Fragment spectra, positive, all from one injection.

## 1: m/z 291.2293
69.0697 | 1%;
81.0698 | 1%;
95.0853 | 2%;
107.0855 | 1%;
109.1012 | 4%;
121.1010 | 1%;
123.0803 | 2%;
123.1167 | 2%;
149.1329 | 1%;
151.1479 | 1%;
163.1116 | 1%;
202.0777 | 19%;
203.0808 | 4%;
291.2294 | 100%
Composition C17H32NaO2+; not identified further. Another ion of the same compound would help confirm this. tR 608 s.

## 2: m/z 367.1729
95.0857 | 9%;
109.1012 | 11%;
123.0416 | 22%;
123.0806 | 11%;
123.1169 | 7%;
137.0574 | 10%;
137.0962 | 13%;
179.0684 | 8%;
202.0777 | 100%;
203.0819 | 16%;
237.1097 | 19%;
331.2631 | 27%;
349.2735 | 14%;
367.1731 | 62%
Ion C17H28NaO7+, likely [M+Na]+ of C17H28O7; structure open. tR 608 s.

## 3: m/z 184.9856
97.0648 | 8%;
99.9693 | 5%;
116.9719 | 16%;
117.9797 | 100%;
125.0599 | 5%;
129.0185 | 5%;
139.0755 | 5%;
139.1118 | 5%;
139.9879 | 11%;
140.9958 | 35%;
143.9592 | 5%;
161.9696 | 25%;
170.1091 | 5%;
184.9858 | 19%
Likely inorganic or metal-containing ion. tR 610 s.

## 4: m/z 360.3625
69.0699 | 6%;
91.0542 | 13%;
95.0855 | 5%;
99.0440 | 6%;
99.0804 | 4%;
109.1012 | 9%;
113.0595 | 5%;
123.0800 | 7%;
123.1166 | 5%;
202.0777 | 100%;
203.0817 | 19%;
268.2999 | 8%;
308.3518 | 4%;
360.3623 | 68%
Fragments with one fitting formula: 113.0595 C6H9O2+, 109.1012 C8H13+, 99.0440 C5H7O2+, 91.0542 C7H7+, 69.0699 C5H9+. Formula: undetermined. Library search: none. tR 611 s.

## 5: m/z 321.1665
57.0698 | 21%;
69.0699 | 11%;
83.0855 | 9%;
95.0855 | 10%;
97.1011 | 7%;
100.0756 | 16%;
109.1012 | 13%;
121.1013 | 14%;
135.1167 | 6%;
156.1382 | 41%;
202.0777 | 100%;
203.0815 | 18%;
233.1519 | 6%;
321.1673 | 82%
Best ion formula, uncertain: C16H26NaO5+. The call may need more than this one scan. tR 612 s.

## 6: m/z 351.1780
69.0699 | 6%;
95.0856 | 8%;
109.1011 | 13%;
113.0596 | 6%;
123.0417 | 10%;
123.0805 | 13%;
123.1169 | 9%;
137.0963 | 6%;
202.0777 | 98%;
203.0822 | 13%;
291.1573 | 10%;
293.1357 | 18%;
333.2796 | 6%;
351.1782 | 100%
Best ion formula, uncertain: C17H28NaO6+. tR 613 s.

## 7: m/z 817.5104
202.0777 | 32%;
203.0813 | 5%;
353.2657 | 11% C19H38NaO4+;
579.2808 | 12% C25H48NaO11S+;
591.4955 | 100% C35H68NaO5+;
817.5110 | 55% C41H78NaO12S+ (precursor)
A weak lead: SQDG 32:0, C41H78O12S, [M+Na]+. tR 616 s.

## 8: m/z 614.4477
89.0597 | 11% C4H9O2+;
133.0861 | 5% C6H13O3+;
177.1118 | 3%;
202.0777 | 59%;
203.0840 | 8%;
227.2005 | 100% C14H27O2+;
597.4220 | 6% C30H61O11+ (loss of NH3);
614.4440 | 7% C30H64NO11+ (precursor)
[M+NH4]+ of C30H60O11; a weak lead is CCCCCCCCCCCC(=O)OCCOCCOCCOCCOCCOCCOCCOCCOCCO or something close to it. tR 616 s.
Chance of each structure for C30H60O11 [M+NH4]+: CCCCCCCCCCCC(=O)OCCOCCOCCOCCOCCOCCOCCOCCOCCO: 0.60; not listed: 0.40

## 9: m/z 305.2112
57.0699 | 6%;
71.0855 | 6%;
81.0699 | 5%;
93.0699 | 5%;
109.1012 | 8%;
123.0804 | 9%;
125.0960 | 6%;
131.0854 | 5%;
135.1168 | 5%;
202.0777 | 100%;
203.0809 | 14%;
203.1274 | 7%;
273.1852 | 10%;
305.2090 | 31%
Ion C19H29O3+, likely [M+H]+ of C19H28O3; structure open. tR 620 s.

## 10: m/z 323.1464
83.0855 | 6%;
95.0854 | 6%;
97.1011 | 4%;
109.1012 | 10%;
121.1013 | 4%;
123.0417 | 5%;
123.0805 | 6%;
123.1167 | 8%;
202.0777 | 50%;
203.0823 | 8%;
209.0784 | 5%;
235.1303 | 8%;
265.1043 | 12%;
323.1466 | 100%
Best ion formula, uncertain: C15H24NaO6+. tR 623 s.

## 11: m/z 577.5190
67.0541 | 9% C5H7+;
69.0698 | 13% C5H9+;
71.0855 | 12% C5H11+;
81.0699 | 17% C6H9+;
83.0855 | 15% C6H11+;
85.1010 | 7% C6H13+;
95.0856 | 20% C7H11+;
97.1012 | 14% C7H13+;
109.1012 | 12% C8H13+;
121.1011 | 8% C9H13+;
135.1166 | 6% C10H15+;
202.0777 | 71%;
203.0816 | 10%;
577.5186 | 100% C37H69O4+ (precursor)
Best ion formula, uncertain: C37H69O4+. tR 624 s.

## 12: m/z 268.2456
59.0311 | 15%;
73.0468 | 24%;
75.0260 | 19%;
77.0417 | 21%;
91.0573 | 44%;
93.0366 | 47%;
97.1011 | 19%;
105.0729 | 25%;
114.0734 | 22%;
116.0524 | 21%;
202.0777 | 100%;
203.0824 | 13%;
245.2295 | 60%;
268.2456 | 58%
Formula: undetermined. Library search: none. tR 627 s.

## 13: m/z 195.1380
45.0335 | 24% C2H5O+;
89.0597 | 100%;
107.0855 | 20% C8H11+ (loss of C4H8O2);
111.0804 | 18% C7H11O+ (loss of C5H8O);
121.1012 | 44% C9H13+ (loss of C3H6O2);
133.0860 | 45%;
135.1170 | 22% C10H15+ (loss of C2H4O2);
137.0961 | 73% C9H13O+ (loss of C3H6O);
149.0962 | 19% C10H13O+ (loss of C2H6O);
153.0912 | 25% C9H13O2+ (loss of C3H6);
177.0911 | 17%;
177.1274 | 33% C12H17O+ (loss of H2O);
177.1639 | 20%;
195.1380 | 86% C12H19O2+ (precursor)
Ion C12H19O2+, likely [M+H]+ of C12H18O2; structure open. tR 638 s.

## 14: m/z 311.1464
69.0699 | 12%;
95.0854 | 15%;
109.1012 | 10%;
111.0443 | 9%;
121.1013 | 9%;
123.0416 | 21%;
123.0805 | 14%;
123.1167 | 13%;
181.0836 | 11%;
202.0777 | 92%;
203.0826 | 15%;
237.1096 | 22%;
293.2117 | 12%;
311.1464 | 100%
Best ion formula, uncertain: C14H24NaO6+. tR 638 s.

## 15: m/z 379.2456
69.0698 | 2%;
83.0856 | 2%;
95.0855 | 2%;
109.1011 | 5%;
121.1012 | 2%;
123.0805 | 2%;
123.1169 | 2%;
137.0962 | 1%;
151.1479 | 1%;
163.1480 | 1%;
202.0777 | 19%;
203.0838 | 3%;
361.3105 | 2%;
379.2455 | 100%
Composition C20H36NaO5+; not identified further. Another ion of the same compound would help confirm this. tR 639 s.

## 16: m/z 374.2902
95.0856 | 7% C7H11+;
109.0648 | 5% C7H9O+;
109.1011 | 7% C8H13+;
111.0442 | 9% C6H7O2+;
123.1169 | 5% C9H15+;
169.0860 | 8% C9H13O3+;
202.0777 | 100%;
203.0811 | 15%;
237.2210 | 9% C16H29O+;
265.2169 | 8% C17H29O2+;
275.2008 | 9% C18H27O2+ (loss of C2H13NO3);
293.2113 | 39% C18H29O3+ (loss of C2H11NO2);
311.2217 | 88% C18H31O4+ (loss of C2H9NO);
325.2377 | 28% C19H33O4+ (loss of CH7NO)
Ion C20H40NO5+, likely [M+NH4]+ of C20H36O5; structure open. tR 639 s.

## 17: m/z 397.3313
69.0699 | 10% C5H9+;
81.0699 | 9% C6H9+;
83.0855 | 11% C6H11+;
95.0855 | 18% C7H11+;
109.1012 | 64% C8H13+;
111.1169 | 12% C8H15+;
123.1167 | 17% C9H15+;
137.1326 | 14% C10H17+;
151.1482 | 31% C11H19+;
191.1796 | 11% C14H23+;
202.0777 | 100%;
203.0811 | 19%;
361.3096 | 10% C24H41O2+ (loss of 2 H2O);
379.3208 | 15% C24H43O3+ (loss of H2O)
Ion C24H45O4+, likely [M+H]+ of C24H44O4; structure open. tR 642 s.

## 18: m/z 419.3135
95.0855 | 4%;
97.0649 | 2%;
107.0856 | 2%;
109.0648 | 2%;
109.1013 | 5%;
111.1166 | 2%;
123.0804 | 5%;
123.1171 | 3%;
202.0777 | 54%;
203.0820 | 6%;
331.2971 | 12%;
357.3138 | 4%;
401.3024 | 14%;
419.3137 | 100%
Composition C24H44NaO4+; not identified further. Another ion of the same compound would help confirm this. tR 642 s.

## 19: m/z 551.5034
67.0542 | 6% C5H7+;
69.0699 | 5% C5H9+;
71.0855 | 19% C5H11+;
81.0700 | 10% C6H9+;
83.0855 | 8% C6H11+;
85.1012 | 13% C6H13+;
95.0855 | 18% C7H11+;
97.1011 | 6% C7H13+;
109.1011 | 12% C8H13+;
123.1167 | 5% C9H15+;
202.0777 | 31%;
203.0812 | 5%;
239.2368 | 7% C16H31O+;
551.5035 | 100% C35H67O4+ (precursor)
Best ion formula, uncertain: C35H67O4+. The call may need more than this one scan. tR 645 s.

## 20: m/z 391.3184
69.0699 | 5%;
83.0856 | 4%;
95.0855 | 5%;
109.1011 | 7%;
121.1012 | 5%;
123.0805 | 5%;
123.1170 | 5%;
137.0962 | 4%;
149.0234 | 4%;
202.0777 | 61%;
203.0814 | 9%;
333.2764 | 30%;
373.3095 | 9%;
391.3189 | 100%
Fragments with one fitting formula: 137.0962 C9H13O+, 123.1170 C9H15+, 121.1012 C9H13+, 109.1011 C8H13+, 95.0855 C7H11+, 83.0856 C6H11+, 69.0699 C5H9+. Formula candidates: C23H44NaO3+ 0.25. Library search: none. tR 647 s.

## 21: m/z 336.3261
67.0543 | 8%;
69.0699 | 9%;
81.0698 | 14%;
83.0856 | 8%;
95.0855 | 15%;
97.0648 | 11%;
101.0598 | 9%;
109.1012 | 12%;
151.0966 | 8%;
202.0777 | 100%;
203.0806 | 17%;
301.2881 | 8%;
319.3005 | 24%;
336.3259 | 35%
Best ion formula, uncertain: C22H42NO+. The call may need more than this one scan. tR 648 s.

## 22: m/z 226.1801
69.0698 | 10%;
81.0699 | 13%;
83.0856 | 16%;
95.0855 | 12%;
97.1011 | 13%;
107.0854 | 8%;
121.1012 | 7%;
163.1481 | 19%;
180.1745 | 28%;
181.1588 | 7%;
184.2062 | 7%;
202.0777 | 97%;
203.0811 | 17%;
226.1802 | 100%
Composition C13H24NO2+; not identified further. tR 648 s.

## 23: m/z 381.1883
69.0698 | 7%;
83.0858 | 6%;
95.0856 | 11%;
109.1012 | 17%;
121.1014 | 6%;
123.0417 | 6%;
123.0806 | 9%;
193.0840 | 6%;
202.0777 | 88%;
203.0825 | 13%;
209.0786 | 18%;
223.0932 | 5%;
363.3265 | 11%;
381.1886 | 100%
Best ion formula, uncertain: C18H30NaO7+. tR 649 s.

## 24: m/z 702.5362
89.0597 | 23% C4H9O2+;
133.0859 | 19% C6H13O3+;
138.9688 | 4%;
177.1123 | 6% C8H17O4+;
202.0777 | 100%;
203.0841 | 9%;
259.1143 | 3%;
285.9983 | 3%;
341.3298 | 3%;
379.8297 | 3%;
382.9444 | 3%;
503.3072 | 10% C22H47O12+;
597.0356 | 3%;
702.5381 | 8% C35H76NO12+ (precursor)
Best ion formula, uncertain: C35H76NO12+. The call may need more than this one scan. tR 650 s.
Chance of each structure for C35H72O12 [M+NH4]+: CCCCCCCCCCCCCOCCOCCOCCOCCOCCOCCOCCOCCOCCOCCOCCO: 0.28; CC(C)CCCCCCCCCCOCCOCCOCCOCCOCCOCCOCCOCCOCCOCCOCCO: 0.05; not listed: 0.67

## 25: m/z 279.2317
69.0698 | 11% C5H9+;
81.0698 | 17% C6H9+;
95.0856 | 19% C7H11+;
109.1011 | 19% C8H13+;
111.0441 | 11% C6H7O2+;
121.1011 | 18% C9H13+;
123.0805 | 12%;
137.0963 | 12% C9H13O+;
149.0235 | 11%;
202.0777 | 75%;
203.0807 | 12%;
221.1155 | 11%;
261.2209 | 15% C18H29O+ (loss of H2O);
279.2319 | 100% C18H31O2+ (precursor)
Composition C18H31O2+; not identified further. tR 652 s.

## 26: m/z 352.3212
57.0699 | 7% C4H9+;
67.0542 | 14% C5H7+;
69.0699 | 9% C5H9+;
81.0699 | 20% C6H9+;
83.0855 | 9% C6H11+;
95.0855 | 28% C7H11+;
97.1012 | 7% C7H13+;
109.1011 | 18% C8H13+;
123.1169 | 14% C9H15+;
202.0777 | 100%;
203.0828 | 16%;
317.2841 | 7% C22H37O+ (loss of H2O + NH3);
335.2947 | 60% C22H39O2+ (loss of NH3);
352.3209 | 29% C22H42NO2+ (precursor)
Best ion formula, uncertain: C22H42NO2+. tR 654 s.

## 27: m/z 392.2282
69.0699 | 4% C5H9+;
85.0647 | 3%;
95.0856 | 4%;
97.0648 | 10% C6H9O+;
99.0441 | 7% C5H7O2+;
101.0596 | 4%;
109.0648 | 5% C7H9O+;
109.1012 | 4% C8H13+;
113.0598 | 9% C6H9O2+;
115.0754 | 4%;
123.0804 | 3%;
137.0961 | 4%;
202.0777 | 100%;
203.0809 | 13%
Best ion formula, uncertain: C18H34NO8+. Another ion of the same compound would help confirm this. tR 663 s.

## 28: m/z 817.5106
202.0777 | 7%;
353.2663 | 11% C19H38NaO4+;
579.2810 | 14% C25H48NaO11S+;
591.4958 | 100% C35H68NaO5+;
817.5099 | 62% C41H78NaO12S+ (precursor)
A weak lead: SQDG 32:0, C41H78O12S, [M+Na]+. tR 663 s.

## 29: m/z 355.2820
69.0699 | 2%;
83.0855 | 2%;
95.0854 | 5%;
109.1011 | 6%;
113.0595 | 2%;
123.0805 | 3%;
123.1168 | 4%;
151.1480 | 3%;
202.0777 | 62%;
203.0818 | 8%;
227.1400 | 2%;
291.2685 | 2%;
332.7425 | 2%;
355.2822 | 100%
Best ion formula, uncertain: C19H40NaO4+. Another ion of the same compound would help confirm this. tR 664 s.

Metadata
MS platform: Orbitrap Exploris 480
Study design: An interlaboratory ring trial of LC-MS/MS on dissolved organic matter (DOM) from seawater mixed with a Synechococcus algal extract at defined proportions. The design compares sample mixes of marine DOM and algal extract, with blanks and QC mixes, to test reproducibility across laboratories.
Sample metadata: method: Pos mode, MS2, Orbitrap Exploris 480, C18; run type: blank
Title: DOM Interlab Ring Trial LCMS - Lab 26
